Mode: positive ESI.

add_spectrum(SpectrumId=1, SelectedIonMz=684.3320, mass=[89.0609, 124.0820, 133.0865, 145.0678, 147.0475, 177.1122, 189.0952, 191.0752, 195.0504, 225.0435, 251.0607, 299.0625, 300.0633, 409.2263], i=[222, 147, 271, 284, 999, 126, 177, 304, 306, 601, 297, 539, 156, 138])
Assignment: No confident formula. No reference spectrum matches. RT = 6.1 min

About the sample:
Source given for the study: food metagenome
MS platform: maXis
Study design: Untargeted LC-MS/MS metabolomics of non-fermented liquid foods and beverages such as sauces, juices, milks and sodas, from the Global FoodOmics project. Samples are ethanol extracts of diverse food items, with blanks and a standard mix as controls.
Extract: ethanol
Method: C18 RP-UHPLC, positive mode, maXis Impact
Data set: GFOP - Food - Plate8 normalLQ
